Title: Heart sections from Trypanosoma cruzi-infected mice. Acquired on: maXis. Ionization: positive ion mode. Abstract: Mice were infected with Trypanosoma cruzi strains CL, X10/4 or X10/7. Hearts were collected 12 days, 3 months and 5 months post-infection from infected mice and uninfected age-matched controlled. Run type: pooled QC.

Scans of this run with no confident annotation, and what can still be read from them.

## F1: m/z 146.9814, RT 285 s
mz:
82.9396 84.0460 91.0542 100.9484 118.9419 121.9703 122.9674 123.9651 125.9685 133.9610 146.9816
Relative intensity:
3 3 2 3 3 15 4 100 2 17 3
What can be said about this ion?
Reads as inorganic or metal-containing ion.

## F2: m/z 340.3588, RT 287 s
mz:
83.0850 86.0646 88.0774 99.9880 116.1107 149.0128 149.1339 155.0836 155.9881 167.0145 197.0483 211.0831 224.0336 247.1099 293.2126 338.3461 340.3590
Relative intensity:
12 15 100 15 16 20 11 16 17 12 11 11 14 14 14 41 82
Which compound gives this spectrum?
Composition C22H46NO+; not identified further. A better scan would help confirm this.

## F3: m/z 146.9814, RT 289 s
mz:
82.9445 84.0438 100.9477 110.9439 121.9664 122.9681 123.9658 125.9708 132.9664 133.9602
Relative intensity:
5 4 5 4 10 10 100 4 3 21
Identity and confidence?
Reads as inorganic or metal-containing ion.

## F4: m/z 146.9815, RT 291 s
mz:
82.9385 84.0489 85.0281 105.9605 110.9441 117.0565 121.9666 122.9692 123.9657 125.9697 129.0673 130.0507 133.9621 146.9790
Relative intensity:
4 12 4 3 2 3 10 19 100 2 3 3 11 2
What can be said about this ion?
Reads as inorganic or metal-containing ion.

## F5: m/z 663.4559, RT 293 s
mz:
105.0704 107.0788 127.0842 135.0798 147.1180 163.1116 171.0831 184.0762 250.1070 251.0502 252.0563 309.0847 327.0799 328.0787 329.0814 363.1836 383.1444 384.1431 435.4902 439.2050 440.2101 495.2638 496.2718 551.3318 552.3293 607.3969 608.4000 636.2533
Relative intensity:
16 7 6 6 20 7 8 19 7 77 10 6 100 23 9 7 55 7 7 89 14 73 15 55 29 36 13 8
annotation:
[C8H9+] - - [C9H11O+] [C11H15+] [C11H15O+] [C12H11O+] - - - - - - - - - [C22H24O4P+] - - [C26H32O4P+] - - - [C34H48O4P+ loss of C8H16] - [C38H56O4P+ loss of C4H8] - -
Best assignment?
Tentatively Tris(2,4-di-tert-butylphenyl)phosphate, CC(C)(C)c1ccc(OP(=O)(Oc2ccc(C(C)(C)C)cc2C(C)(C)C)Oc2ccc(C(C)(C)C)cc2C(C)(C)C)c(C(C)(C)C)c1 (C42H63O4P, [M+H]+).
Candidates for C42H63O4P [M+H]+, with the chance of each: 0.53 Tris(2,4-di-tert-butylphenyl)phosphate, CC(C)(C)c1ccc(OP(=O)(Oc2ccc(C(C)(C)C)cc2C(C)(C)C)Oc2ccc(C(C)(C)C)cc2C(C)(C)C)c(C(C)(C)C)c1; 0.47 not listed

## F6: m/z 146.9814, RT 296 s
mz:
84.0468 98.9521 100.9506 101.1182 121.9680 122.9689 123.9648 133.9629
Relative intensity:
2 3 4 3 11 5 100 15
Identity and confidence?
Reads as inorganic or metal-containing ion.

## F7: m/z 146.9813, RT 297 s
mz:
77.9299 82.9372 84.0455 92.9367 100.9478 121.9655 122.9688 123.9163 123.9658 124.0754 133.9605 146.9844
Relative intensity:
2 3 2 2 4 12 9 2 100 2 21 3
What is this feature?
Reads as inorganic or metal-containing ion.

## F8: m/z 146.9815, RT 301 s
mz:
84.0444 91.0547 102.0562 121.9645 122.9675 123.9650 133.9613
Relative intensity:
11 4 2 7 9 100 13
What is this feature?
Reads as inorganic or metal-containing ion.

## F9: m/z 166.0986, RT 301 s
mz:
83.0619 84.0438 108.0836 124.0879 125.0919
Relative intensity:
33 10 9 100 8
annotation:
[C4H7N2+ loss of C4H5NO] [C4H6NO+ loss of C4H6N2] [C7H10N+ loss of CH2N2O] [C6H10N3+ loss of C2H2O] -
Best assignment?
Ion C8H12N3O+, likely [M+H]+ of C8H11N3O; structure open. Likely class: Organonitrogen compounds. A better scan would help confirm this.

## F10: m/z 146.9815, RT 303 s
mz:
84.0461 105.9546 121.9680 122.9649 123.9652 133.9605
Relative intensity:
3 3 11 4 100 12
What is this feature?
Reads as inorganic or metal-containing ion.

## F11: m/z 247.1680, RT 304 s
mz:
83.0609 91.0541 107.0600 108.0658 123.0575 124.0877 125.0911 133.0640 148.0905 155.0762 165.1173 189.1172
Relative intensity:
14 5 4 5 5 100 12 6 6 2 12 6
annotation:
- [C7H7+ loss of C9H16O2] - - - - - - - - - -
Annotation?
Ion formula probably C16H23O2+.

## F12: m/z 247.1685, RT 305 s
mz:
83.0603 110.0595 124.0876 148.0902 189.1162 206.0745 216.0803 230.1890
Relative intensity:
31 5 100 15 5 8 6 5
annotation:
[C4H7N2+ loss of C8H12N4] - [C6H10N3+ loss of C6H9N3] - [C10H13N4+ loss of C2H6N2] - - -
What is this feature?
Ion formula probably C12H19N6+.

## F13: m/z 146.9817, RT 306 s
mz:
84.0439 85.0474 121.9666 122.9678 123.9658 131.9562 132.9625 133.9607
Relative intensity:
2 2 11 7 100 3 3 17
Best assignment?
Reads as inorganic or metal-containing ion.

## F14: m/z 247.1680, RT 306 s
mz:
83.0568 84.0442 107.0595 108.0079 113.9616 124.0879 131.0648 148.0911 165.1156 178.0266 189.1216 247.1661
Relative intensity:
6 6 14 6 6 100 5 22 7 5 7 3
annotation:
- - [C6H7N2+ loss of C6H12N4] - - [C6H10N3+ loss of C6H9N3] - - [C8H13N4+ loss of C4H6N2] - - [precursor]
Which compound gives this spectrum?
Ion formula probably C12H19N6+. A better scan would help confirm this.

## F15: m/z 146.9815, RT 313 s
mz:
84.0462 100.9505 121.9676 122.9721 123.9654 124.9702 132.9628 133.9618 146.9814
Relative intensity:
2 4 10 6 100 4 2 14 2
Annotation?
Reads as inorganic or metal-containing ion.

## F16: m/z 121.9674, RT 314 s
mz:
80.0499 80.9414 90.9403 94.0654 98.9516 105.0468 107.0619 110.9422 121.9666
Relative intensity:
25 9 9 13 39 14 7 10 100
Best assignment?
Reads as inorganic or metal-containing ion. A better scan would help confirm this.

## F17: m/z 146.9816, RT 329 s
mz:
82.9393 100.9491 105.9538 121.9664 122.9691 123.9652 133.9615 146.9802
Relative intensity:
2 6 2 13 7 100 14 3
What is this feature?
Reads as inorganic or metal-containing ion.

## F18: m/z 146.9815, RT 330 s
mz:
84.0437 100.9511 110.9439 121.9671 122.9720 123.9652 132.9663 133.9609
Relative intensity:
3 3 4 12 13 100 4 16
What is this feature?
Reads as inorganic or metal-containing ion.

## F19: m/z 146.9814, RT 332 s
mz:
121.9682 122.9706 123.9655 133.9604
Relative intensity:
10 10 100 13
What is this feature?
Reads as inorganic or metal-containing ion.
